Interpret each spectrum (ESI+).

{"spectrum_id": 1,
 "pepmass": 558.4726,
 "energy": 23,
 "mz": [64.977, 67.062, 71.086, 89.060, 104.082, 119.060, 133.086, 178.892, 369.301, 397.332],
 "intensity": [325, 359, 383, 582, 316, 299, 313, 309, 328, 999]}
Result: Tentative composition C32H64NO6+. RT 15.6 min.
Peak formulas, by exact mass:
- m/z 71.086 C5H11+
- m/z 369.301 C22H41O4+
- m/z 397.332 C24H45O4+

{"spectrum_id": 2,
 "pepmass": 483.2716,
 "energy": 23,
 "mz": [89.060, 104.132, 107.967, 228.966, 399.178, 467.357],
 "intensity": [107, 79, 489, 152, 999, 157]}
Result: Tentative composition C27H40NaO6+. Another ion of the same compound would help confirm this. RT 15.6 min.
Peak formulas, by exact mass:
- m/z 399.178 C21H28NaO6+ (C6H12 lost)

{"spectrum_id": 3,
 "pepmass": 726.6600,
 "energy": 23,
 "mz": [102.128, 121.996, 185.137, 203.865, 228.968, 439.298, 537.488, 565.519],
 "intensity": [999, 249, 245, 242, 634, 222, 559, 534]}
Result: Tentative composition C44H88NO6+. This scan alone may not settle the call. RT 15.6 min.
Peak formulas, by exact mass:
- m/z 537.488 C34H65O4+
- m/z 565.519 C36H69O4+

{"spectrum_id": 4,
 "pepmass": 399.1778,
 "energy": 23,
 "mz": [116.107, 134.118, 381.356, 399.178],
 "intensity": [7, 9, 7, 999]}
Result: Tentative composition C21H28NaO6+. Another ion of the same compound would help confirm this. RT 15.6 min.

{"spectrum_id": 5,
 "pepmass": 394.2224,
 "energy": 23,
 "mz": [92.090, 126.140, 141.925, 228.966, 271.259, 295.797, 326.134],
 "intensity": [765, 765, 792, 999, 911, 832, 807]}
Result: Tentative composition C21H32NO6+. This scan alone may not settle the call. RT 15.7 min.

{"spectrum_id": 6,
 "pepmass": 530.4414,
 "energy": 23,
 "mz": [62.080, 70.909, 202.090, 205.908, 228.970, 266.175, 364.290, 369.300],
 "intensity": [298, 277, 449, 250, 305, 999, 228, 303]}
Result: Tentative composition C30H60NO6+. This scan alone may not settle the call. Much of the strong signal is not assigned to this ion. RT 15.7 min.

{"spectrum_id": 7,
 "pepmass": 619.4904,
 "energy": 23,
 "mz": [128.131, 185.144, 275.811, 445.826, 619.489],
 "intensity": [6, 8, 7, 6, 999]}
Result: Tentative composition C36H68NaO6+. This scan alone may not settle the call. RT 15.7 min.

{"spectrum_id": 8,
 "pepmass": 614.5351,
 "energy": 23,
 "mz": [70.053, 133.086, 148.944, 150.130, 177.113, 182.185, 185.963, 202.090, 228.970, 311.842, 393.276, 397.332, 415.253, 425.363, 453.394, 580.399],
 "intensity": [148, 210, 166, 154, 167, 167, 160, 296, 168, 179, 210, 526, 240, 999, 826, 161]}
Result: Tentative composition C36H72NO6+. RT 15.7 min.
Peak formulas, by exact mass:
- m/z 397.332 C24H45O4+
- m/z 425.363 C26H49O4+
- m/z 453.394 C28H53O4+

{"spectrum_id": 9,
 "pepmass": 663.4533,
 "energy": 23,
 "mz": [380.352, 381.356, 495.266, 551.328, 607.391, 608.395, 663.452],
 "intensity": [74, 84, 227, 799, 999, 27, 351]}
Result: [M+H]+ of C42H63O4P, probably Tris(2,4-di-tert-butylphenyl)phosphate, CC(C)(C)c1ccc(OP(=O)(Oc2ccc(C(C)(C)C)cc2C(C)(C)C)Oc2ccc(C(C)(C)C)cc2C(C)(C)C)c(C(C)(C)C)c1. Class: Organic phosphoric acids and derivatives. RT 15.7 min.
Peak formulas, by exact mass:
- m/z 495.266 C30H40O4P+
- m/z 551.328 C34H48O4P+
- m/z 607.391 C38H56O4P+ (C4H8 lost)
- m/z 663.452 precursor
Ranked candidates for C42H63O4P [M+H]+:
- 0.78 Tris(2,4-di-tert-butylphenyl)phosphate, CC(C)(C)c1ccc(OP(=O)(Oc2ccc(C(C)(C)C)cc2C(C)(C)C)Oc2ccc(C(C)(C)C)cc2C(C)(C)C)c(C(C)(C)C)c1
- 0.22 none of these

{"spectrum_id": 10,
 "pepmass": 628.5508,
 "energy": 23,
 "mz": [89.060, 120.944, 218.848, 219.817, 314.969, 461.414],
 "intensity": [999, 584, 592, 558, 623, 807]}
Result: Tentative composition C37H74NO6+. Much of the strong signal is not assigned to this ion. RT 15.7 min.

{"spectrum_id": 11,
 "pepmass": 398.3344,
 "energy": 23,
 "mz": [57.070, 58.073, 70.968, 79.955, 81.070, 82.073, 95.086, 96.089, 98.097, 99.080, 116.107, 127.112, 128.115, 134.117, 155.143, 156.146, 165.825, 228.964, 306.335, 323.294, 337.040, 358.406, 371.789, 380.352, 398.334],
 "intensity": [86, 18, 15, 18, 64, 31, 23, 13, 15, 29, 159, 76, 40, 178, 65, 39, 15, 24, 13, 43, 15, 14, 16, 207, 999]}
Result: Composition C24H45O4+; not identified further. The selected precursor is its M+1 isotope peak. RT 15.7 min.

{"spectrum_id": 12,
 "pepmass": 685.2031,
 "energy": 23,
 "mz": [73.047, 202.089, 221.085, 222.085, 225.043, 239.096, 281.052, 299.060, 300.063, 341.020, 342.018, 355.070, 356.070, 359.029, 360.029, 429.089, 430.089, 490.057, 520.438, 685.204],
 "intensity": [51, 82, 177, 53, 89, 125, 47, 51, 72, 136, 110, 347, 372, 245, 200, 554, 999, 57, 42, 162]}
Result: Likely siloxane background ion. The spectrum may be mixed. RT 15.7 min.

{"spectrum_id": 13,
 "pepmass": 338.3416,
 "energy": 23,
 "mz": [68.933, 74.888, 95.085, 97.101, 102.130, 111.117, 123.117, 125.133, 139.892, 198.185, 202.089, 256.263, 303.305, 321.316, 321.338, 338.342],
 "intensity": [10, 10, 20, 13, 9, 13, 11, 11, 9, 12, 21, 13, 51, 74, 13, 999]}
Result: Tentatively the lipid FA 22:1 amide (C22H43NO, [M+H]+). RT 15.7 min.
Peak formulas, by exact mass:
- m/z 95.085 C7H11+
- m/z 97.101 C7H13+
- m/z 111.117 C8H15+
- m/z 123.117 C9H15+
- m/z 125.133 C9H17+
- m/z 198.185 C12H24NO+
- m/z 256.263 C16H34NO+ (C6H10 lost)
- m/z 303.305 C22H39+ (H2O + NH3 lost)
- m/z 321.316 C22H41O+ (NH3 lost)
- m/z 338.342 precursor

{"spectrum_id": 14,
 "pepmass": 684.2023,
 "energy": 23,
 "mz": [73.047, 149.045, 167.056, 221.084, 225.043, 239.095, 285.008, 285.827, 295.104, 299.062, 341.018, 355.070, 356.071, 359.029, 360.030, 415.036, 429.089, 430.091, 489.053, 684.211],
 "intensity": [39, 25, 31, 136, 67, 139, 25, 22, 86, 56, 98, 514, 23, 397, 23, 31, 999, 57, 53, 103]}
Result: Likely siloxane background ion. RT 15.7 min.

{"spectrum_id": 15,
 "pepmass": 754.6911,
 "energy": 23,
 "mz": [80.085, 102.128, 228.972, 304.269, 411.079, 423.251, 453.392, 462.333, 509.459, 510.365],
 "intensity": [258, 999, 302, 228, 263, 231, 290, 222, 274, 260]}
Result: Composition C46H92NO6+; not identified further. RT 15.7 min.

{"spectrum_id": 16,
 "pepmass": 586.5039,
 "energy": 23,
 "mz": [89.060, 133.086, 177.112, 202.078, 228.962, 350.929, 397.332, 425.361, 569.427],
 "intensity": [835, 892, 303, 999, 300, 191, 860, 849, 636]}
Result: Composition C34H68NO6+; not identified further. Class: Glycerolipids. RT 15.8 min.
Peak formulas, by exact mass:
- m/z 397.332 C24H45O4+
- m/z 425.361 C26H49O4+

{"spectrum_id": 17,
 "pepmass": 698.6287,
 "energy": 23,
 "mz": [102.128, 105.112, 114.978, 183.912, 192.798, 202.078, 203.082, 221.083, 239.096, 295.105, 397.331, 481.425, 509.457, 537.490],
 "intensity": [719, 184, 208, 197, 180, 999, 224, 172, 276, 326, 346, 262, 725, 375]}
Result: Composition C42H84NO6+; not identified further. RT 15.8 min.

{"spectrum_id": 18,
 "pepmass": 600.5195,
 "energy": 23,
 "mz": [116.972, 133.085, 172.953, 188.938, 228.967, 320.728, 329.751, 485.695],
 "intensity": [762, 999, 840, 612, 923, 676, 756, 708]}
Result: Likely inorganic or metal-containing ion. RT 15.8 min.

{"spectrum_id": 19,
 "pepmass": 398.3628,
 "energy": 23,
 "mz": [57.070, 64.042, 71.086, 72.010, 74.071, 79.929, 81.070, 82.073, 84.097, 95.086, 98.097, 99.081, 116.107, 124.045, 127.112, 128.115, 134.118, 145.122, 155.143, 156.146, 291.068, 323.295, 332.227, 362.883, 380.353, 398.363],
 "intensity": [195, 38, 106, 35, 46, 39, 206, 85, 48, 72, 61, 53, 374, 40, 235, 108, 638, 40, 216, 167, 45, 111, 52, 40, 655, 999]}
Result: Tentatively the lipid FA 18:1 amide of diisopropanolamine (C24H47NO3, [M+H]+). The spectrum may be mixed. RT 15.8 min.
Peak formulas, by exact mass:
- m/z 57.070 C4H9+
- m/z 71.086 C5H11+
- m/z 81.070 C6H9+
- m/z 95.086 C7H11+
- m/z 98.097 C6H12N+
- m/z 99.081 C6H11O+
- m/z 116.107 C6H14NO+
- m/z 127.112 C8H15O+
- m/z 134.118 C6H16NO2+
- m/z 145.122 C8H17O2+
- m/z 155.143 C10H19O+
- m/z 323.295 C21H39O2+ (C3H9NO lost)
- m/z 380.353 C24H46NO2+ (H2O lost)
- m/z 398.363 precursor

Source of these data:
Source: Homo sapiens
Mass spectrometer: Thermo Orbitrap Exploris 240
Treatment: HCMV infection (TB40/E-GFP)
Strain: HFF-hTERT fibroblasts
Material: cultured fibroblast cells
Time: 48 hours post infection
Sample metadata: chromatography: Reversed phase; Phenomenex Kinetex C18 (100 x 2.1mm,2.6um); sample source: Primary human fibroblast cells (HFF)
Project: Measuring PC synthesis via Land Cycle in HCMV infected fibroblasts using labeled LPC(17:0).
